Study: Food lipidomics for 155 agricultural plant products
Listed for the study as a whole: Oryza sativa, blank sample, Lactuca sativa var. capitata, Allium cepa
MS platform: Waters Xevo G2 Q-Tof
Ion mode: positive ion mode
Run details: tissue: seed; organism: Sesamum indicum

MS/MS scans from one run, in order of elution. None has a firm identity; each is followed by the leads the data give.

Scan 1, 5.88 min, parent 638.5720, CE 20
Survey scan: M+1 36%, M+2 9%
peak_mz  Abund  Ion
109.101  107  C8H13+
337.239  63  C20H33O4+
337.266  125
341.302  122
342.307  61
603.509  234
603.535  999  C39H71O4+ loss of H2O + NH3
604.525  208  C38H70NO4+ loss of CH6O
604.554  138
605.537  52
Which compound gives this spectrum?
Best ion formula, uncertain: C39H76NO5+.

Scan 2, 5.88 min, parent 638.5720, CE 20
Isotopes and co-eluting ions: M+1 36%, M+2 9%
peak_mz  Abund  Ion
337.266  158
337.284  72
341.273  64
341.301  136
341.317  126
342.308  76
603.534  999  C39H71O4+ loss of H2O + NH3
604.542  344
605.513  124
605.553  154
What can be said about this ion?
Ion C39H76NO5+, likely [M+NH4]+ of C39H72O5; structure open.

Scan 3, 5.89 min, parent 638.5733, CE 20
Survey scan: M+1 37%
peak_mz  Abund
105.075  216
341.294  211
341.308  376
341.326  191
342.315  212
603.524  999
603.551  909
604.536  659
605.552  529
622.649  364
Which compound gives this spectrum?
Best ion formula, uncertain: C39H76NO5+.

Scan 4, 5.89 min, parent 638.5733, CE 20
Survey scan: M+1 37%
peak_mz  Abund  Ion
137.139  47
246.101  58
337.283  45
341.265  102
341.295  75
341.317  103
343.321  100  C21H43O3+
505.078  59
603.537  999  C39H71O4+ loss of H2O + NH3
604.545  603
Annotation?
Ion C39H76NO5+, likely [M+NH4]+ of C39H72O5; structure open.

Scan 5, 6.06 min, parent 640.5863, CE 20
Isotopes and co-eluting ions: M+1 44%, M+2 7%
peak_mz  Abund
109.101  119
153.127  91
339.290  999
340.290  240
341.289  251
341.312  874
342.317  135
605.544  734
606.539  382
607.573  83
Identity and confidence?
The ion is C39H78NO5+. A better scan would help confirm this.

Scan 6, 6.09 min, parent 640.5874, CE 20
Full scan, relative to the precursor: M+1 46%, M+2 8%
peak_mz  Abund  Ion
109.103  68
265.255  62  C18H33O+
339.291  999  C21H39O3+
340.293  114
340.306  117
341.305  929  C21H41O3+
342.307  217
605.534  432
605.562  384
606.559  375
Identity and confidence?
Ion C39H78NO5+, likely [M+NH4]+ of C39H74O5; structure open. A better scan would help confirm this.

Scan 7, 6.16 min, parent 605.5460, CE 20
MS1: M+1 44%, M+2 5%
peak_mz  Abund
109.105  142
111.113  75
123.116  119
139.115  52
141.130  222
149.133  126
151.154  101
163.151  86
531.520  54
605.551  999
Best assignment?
Small ions: 149.133 C11H17+. No confident formula. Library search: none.

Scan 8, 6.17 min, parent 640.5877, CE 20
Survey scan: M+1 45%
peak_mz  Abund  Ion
109.101  35
121.104  71
265.259  82
339.290  145  C21H39O3+
341.282  55  C24H37O+
341.308  171
342.313  68
605.548  999  C39H73O4+ loss of H2O + NH3
606.552  398
607.551  79
Annotation?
Best ion formula, uncertain: C39H78NO5+.

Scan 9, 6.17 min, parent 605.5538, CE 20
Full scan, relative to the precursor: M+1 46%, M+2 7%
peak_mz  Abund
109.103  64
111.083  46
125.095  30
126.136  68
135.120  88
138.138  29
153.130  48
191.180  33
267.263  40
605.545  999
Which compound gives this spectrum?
Best ion formula, uncertain: C39H73O4+. A better scan would help confirm this.

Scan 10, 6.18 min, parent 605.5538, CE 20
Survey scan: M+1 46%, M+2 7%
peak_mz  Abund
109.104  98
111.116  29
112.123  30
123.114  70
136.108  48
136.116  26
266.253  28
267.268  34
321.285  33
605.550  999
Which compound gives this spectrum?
Small ions: 111.116 C8H15+. No confident formula. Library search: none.

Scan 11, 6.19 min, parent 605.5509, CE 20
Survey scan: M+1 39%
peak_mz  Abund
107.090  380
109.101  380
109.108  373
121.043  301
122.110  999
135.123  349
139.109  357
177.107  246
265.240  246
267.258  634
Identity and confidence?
Best ion formula, uncertain: C39H73O4+.

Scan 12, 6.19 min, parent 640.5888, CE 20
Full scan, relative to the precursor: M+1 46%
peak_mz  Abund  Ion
121.104  38
135.120  59
151.147  48  C11H19+
339.294  150
340.293  46
341.313  264
342.308  35
605.551  999  C39H73O4+ loss of H2O + NH3
606.555  402
607.556  81
Annotation?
Ion C39H78NO5+, likely [M+NH4]+ of C39H74O5; structure open. A better scan would help confirm this.

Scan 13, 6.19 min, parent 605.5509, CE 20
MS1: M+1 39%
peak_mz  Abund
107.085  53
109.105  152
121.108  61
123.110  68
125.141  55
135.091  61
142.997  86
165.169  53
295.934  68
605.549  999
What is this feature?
Small ions: 142.997 C5H3O5+. No confident formula. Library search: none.

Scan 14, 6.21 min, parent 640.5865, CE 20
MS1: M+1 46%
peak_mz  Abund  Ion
109.101  49  C8H13+
111.118  42  C8H15+
339.291  120  C21H39O3+
341.306  164  C21H41O3+
605.455  176
605.551  999  C39H73O4+ loss of H2O + NH3
606.537  244
606.566  188
607.538  47
607.573  99
What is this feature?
Best ion formula, uncertain: C39H78NO5+.

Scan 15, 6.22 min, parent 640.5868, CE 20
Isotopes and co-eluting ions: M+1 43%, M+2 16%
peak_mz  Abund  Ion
121.100  41  C9H13+
284.780  38
339.280  104
339.301  56
341.306  156  C21H41O3+
341.321  63  C25H41+
604.491  147
605.545  999  C39H73O4+ loss of H2O + NH3
606.552  342
607.546  82
Annotation?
Ion C39H78NO5+, likely [M+NH4]+ of C39H74O5; structure open.
